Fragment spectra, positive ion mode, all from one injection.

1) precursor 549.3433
549.3417 36 precursor
427.2771 4
426.2736 14
425.2647 22 C27H37O4+
424.2595 21 C30H34NO+
302.1915 3
301.1881 26 C18H25N2O2+
300.1817 100 C18H24N2O2+•
299.1743 54 C18H23N2O2+
285.1576 2
Annotation: C32H45N4O4+; most likely C32H44N4O4 as [M+H]+. No structure assigned. Likely class: Tetrapyrroles and derivatives. A better scan would help confirm this. RT = 306 s

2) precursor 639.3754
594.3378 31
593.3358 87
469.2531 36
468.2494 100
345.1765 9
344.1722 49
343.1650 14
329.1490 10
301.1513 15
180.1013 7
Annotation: C35H51N4O7+; most likely C35H50N4O7 as [M+H]+. No structure assigned. RT = 291 s

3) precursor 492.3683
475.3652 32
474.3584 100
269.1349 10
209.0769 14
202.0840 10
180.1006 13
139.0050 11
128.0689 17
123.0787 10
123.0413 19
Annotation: Best ion formula, uncertain: C29H50NO5+. A better scan would help confirm this. RT = 272 s

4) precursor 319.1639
209.0828 8
194.0805 50
176.0676 16
167.0863 10
166.0863 40
149.0792 16
148.0746 100 C9H10NO+
136.0738 16 C8H10NO+
123.0798 12
109.0646 8 C7H9O+
Annotation: C17H23N2O4+; most likely C17H22N2O4 as [M+H]+. No structure assigned. A better scan would help confirm this. RT = 265 s

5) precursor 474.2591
474.2598 42 precursor
458.2363 2
457.2298 4
310.2176 2
293.1841 2
236.1271 8 C13H18NO3+ (piece *CCCCNC(=O)CCc1ccc(O)c(O)c1)
223.1157 16
222.1110 100 C12H16NO3+ (piece *CCCNC(=O)CCc1ccc(O)c(O)c1)
165.0530 16 C9H9O3+ (piece *C(=O)CCc1ccc(O)c(O)c1)
123.0427 15
Annotation: Likely Di-dihydrocaffeoyl spermidine, O=C(CCc1ccc(O)c(O)c1)NCCCCNCCCNC(=O)CCc1ccc(O)c(O)c1 (C25H35N3O6, [M+H]+). Likely class: Phenols. RT = 194 s.
Structure candidates for C25H35N3O6 [M+H]+, most likely first: Di-dihydrocaffeoyl spermidine, O=C(CCc1ccc(O)c(O)c1)NCCCCNCCCNC(=O)CCc1ccc(O)c(O)c1 (0.80); NCCCCN(CCCNC(=O)CCc1ccc(O)c(O)c1)C(=O)CCc1ccc(O)c(O)c1 (0.06); NCCCNCCCCN(C(=O)CCc1ccc(O)c(O)c1)C(=O)CCc1ccc(O)c(O)c1 (0.03); NCCCN(CCCCNC(=O)CCc1ccc(O)c(O)c1)C(=O)CCc1ccc(O)c(O)c1 (0.03); not listed (0.08)

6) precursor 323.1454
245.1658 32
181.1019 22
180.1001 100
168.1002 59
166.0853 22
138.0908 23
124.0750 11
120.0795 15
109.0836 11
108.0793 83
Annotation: Low-mass fragments fit 138.0908 C8H12NO+, 124.0750 C7H10NO+, 120.0795 C8H10N+, 108.0793 C7H10N+. No confident formula. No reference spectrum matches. RT = 251 s

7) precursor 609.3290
484.2449 5 C31H34NO4+
307.1497 3
304.1728 13
303.1700 44
182.0812 5
181.1034 7
181.0829 3
180.1009 100 C10H14NO2+
124.0744 7 C7H10NO+
123.0402 6
Annotation: C33H45N4O7+; most likely C33H44N4O7 as [M+H]+. No structure assigned. Likely class: Tetrapyrroles and derivatives. RT = 297 s.
Structure candidates for C33H44N4O7 [M+H]+, most likely first: CCC1=C(C)C(Cc2[nH]c(Cc3[nH]c(CC4NC(=O)C(C)=C4CCO)c(C)c3CCC(=O)O)c(CCC(=O)O)c2C)NC1=O (0.30); CC=C1C(=O)NC(Cc2[nH]c(Cc3[nH]c(=CC4NC(=O)C(C)C4CC)c(=CO)c3CCC(=O)O)c(CCC(=O)O)c2C)C1C (0.04); CCC1C(=O)NC(Cc2[nH]c(Cc3[nH]c(C=C4NC(=O)C(C)C4CC)c(C)c3CCC(=O)O)c(CCC(=O)O)c2C)C1=CO (0.04); not listed (0.62)

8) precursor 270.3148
270.3145 100 precursor
187.2232 5
186.2206 35 C12H28N+ (loss of C6H12)
184.2048 4 C12H26N+ (loss of C6H14)
139.0049 2
137.0935 2
135.0814 1
123.0805 2
102.1264 4 C6H16N+
95.0839 2
Annotation: The ion is C18H40N+. Likely class: Organonitrogen compounds. A better scan would help confirm this. RT = 404 s

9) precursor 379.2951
361.2841 88
344.2577 100
273.1845 42
245.1891 42 C17H25O+
175.1104 35 C12H15O+
175.0742 37 C11H11O2+
163.0738 43 C10H11O2+
161.0954 23 C11H13O+
151.0737 27 C9H11O2+
147.0790 45 C10H11O+
Annotation: Best ion formula, uncertain: C22H39N2O3+. RT = 323 s

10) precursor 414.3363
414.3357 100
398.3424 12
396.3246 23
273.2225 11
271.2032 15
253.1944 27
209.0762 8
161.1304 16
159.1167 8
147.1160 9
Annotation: Losses from the precursor: H2O to 396.3246. Low-mass fragments fit 161.1304 C12H17+, 147.1160 C11H15+. No confident formula. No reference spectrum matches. RT = 335 s

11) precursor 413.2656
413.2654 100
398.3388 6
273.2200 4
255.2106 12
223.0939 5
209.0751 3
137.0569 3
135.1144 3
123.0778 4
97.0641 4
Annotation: Low-mass fragments fit 97.0641 C6H9O+. No confident formula. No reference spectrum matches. RT = 370 s

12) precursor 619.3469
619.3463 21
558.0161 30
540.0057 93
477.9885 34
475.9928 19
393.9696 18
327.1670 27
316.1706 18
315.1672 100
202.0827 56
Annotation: Best ion formula, uncertain: C33H48N4NaO6+. Another ion of the same compound would help confirm this. RT = 353 s

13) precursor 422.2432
295.1443 8 C23H19+
293.1811 9
240.2356 9
209.0774 10
180.1025 12
168.1015 41
137.0585 9
131.0664 16
130.0638 100 C9H8N+
123.0406 9
Annotation: Best ion formula, uncertain: C25H32N3O3+. RT = 339 s

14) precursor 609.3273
317.1472 6 C17H21N2O4+
304.1700 9
303.1698 55
211.0938 6 C11H15O4+
209.0780 6
197.0778 7
181.1014 8
181.0861 9
180.1002 100 C10H14NO2+
123.0387 11
Annotation: C33H45N4O7+; most likely C33H44N4O7 as [M+H]+. No structure assigned. Likely class: Tetrapyrroles and derivatives. RT = 299 s.
Structure candidates for C33H44N4O7 [M+H]+, most likely first: CCC1=C(C)C(Cc2[nH]c(Cc3[nH]c(CC4NC(=O)C(C)=C4CCO)c(C)c3CCC(=O)O)c(CCC(=O)O)c2C)NC1=O (0.30); CC=C1C(=O)NC(Cc2[nH]c(Cc3[nH]c(=CC4NC(=O)C(C)C4CC)c(=CO)c3CCC(=O)O)c(CCC(=O)O)c2C)C1C (0.04); CCC1C(=O)NC(Cc2[nH]c(Cc3[nH]c(C=C4NC(=O)C(C)C4CC)c(C)c3CCC(=O)O)c(CCC(=O)O)c2C)C1=CO (0.04); not listed (0.62)

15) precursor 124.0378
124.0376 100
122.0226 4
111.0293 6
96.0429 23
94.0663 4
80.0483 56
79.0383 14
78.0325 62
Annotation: Losses from the precursor: CO to 96.0429, CO2 to 80.0483, CH2O2 to 78.0325. Low-mass fragments fit 80.0483 C5H6N+, 78.0325 C5H4N+. No confident formula. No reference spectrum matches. RT = 18 s

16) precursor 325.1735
323.1484 3
182.0807 13
165.0726 12
164.0688 100 C9H10NO2+
137.0767 3
136.0738 42 C8H10NO+
124.0747 4 C7H10NO+
123.0785 2
122.0588 3
83.0852 4 C6H11+
Annotation: Best ion formula, uncertain: C16H25N2O5+. The call may need more than this one scan. RT = 219 s

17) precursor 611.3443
294.1867 16
293.1843 67 C16H25N2O3+
276.1774 8
275.1747 42
209.0756 6
180.1004 18 C10H14NO2+
169.1060 9
168.1004 100 C9H14NO2+
150.0903 26 C9H12NO+
123.0792 6
Annotation: C33H47N4O7+; most likely C33H46N4O7 as [M+H]+. No structure assigned. Likely class: Tetrapyrroles and derivatives. RT = 319 s

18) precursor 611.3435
609.3194 23
608.3083 17
487.2597 17
486.2607 77 C31H36NO4+
471.2640 33
470.2652 100 C31H36NO3+
345.1805 66 C24H25O2+
344.1718 26 C22H22N3O+
343.1637 26 C19H23N2O4+
181.0806 15
Annotation: Best ion formula, uncertain: C33H47N4O7+. RT = 259 s

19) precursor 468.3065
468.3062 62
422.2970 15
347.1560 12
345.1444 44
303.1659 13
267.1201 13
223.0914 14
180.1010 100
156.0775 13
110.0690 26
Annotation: Losses from the precursor: CH2O2 to 422.2970. No confident formula. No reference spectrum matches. RT = 276 s

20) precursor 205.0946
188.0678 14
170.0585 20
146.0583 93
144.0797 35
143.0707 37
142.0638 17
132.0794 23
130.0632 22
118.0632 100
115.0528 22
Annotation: Losses from the precursor: NH3 to 188.0678. Low-mass fragments fit 144.0797 C10H10N+, 142.0638 C10H8N+, 132.0794 C9H10N+, 130.0632 C9H8N+, 118.0632 C8H8N+, 115.0528 C9H7+. Often a marker: 130.0632 (indole methylene); isomers are possible. No confident formula. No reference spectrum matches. RT = 54 s

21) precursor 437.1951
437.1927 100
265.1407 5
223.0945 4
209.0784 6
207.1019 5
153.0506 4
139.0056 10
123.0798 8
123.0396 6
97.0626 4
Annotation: No confident formula. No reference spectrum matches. RT = 376 s

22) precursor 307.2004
248.1827 3
247.1793 20 C15H23N2O+ (loss of C2H4O2)
183.1194 10
182.1163 100 C10H16NO2+
180.1006 6 C10H14NO2+
164.1056 18 C10H14NO+
126.0896 7 C7H12NO+
123.0978 7
122.0950 71 C8H12N+
83.0834 3
Annotation: Best ion formula, uncertain: C17H27N2O3+. RT = 291 s

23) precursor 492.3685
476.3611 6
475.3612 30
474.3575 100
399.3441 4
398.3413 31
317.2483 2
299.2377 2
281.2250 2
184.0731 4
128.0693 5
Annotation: Best ion formula, uncertain: C29H50NO5+. A better scan would help confirm this. RT = 274 s

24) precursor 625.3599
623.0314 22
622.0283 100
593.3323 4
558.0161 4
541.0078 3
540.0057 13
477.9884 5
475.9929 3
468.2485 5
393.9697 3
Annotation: The ion is C34H49N4O7+. A better scan would help confirm this. Much of the strong signal is not assigned to this ion. RT = 280 s

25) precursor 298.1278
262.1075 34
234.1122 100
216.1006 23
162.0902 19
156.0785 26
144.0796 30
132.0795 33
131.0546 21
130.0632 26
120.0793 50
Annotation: C14H20NO6+; most likely C14H19NO6 as [M+H]+. No structure assigned. RT = 34 s

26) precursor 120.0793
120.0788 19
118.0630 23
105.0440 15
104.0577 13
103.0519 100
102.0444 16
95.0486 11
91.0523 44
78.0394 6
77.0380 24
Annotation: Losses from the precursor: NH3 to 103.0519. Low-mass fragments fit 77.0380 C6H5+. No confident formula. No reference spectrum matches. RT = 29 s

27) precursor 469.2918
267.1156 11
223.0927 11
209.0764 23
181.0819 11
155.0091 100 C3H8O5P+
123.0789 21
123.0401 11
121.0993 10 C9H13+
109.0982 11
98.9824 38 H4O4P+
Annotation: Probably LPG O-16:1, C22H45O8P, as [M+H]+. RT = 442 s

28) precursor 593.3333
593.3332 33 precursor
471.2669 4
470.2636 17 C31H36NO3+
469.2550 17 C28H37O6+
468.2489 19 C31H34NO3+
346.1800 3
345.1765 25
344.1721 100 C22H22N3O+
343.1646 49
285.1592 2
Annotation: C33H45N4O6+; most likely C33H44N4O6 as [M+H]+. No structure assigned. Likely class: Tetrapyrroles and derivatives. RT = 279 s.
Structure candidates for C33H44N4O6 [M+H]+, most likely first: CCC1=C(C)C(=O)NC1CC1=NC(=Cc2[nH]c(CC3NC(=O)C(CC)C3C)c(C)c2CCC(=O)O)C(CCC(=O)O)=C1C (in silico) (0.12); CCC=C(C)C(Cc1[nH]c(C=C2N=C(CC3NC(=O)C(C)=C3CC)C(C)=C2CCC(=O)O)c(CCC(=O)O)c1C)NC=O (0.04); not listed (0.84)

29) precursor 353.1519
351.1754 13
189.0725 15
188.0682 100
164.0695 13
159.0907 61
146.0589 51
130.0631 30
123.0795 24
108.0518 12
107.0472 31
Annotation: Low-mass fragments fit 130.0631 C9H8N+. Often a marker: 130.0631 (indole methylene); isomers are possible. No confident formula. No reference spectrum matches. RT = 273 s

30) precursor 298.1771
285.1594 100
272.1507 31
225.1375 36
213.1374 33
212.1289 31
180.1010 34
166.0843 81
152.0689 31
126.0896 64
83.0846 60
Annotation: Low-mass fragments fit 83.0846 C6H11+. No confident formula. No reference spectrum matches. RT = 281 s

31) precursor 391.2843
355.2622 100
337.2519 51
327.2664 64 C23H35O+ (loss of CH2O2 + H2O)
309.2569 85
215.1781 56 C16H23+
201.1633 51
199.1468 36 C15H19+
161.1315 56 C12H17+
159.1155 40 C12H15+
147.1160 71 C11H15+
Annotation: The ion is C24H39O4+. Likely class: Steroids and steroid derivatives. RT = 357 s

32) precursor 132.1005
94.0646 4
87.0965 10
86.0952 100 C5H12N+ (loss of CH2O2)
70.0692 4
69.0685 13 C5H9+ (loss of CH5NO2)
Annotation: [M+H]+ of C6H13NO2; a weak lead is Leucine, CC(C)CC(N)C(=O)O or something close to it. Likely class: Carboxylic acids and derivatives. RT = 20 s.
Structure candidates for C6H13NO2 [M+H]+, most likely first: Leucine, CC(C)CC(N)C(=O)O (0.55); Isoleucine, CCC(C)C(N)C(=O)O (0.08); not listed (0.37)

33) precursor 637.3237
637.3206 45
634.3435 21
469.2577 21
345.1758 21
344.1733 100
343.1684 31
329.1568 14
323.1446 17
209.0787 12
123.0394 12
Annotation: No confident formula. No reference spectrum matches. RT = 264 s

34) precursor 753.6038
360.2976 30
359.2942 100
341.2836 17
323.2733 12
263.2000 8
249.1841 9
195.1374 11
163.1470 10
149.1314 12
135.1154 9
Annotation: The ion is C48H81O6+. A better scan would help confirm this. RT = 445 s

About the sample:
Source given for the study: Homo sapiens
Acquired on: maXis
Run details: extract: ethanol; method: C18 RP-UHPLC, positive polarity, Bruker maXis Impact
Study: CIAO C18-LC-MS/MS Positive Polarity
MassIVE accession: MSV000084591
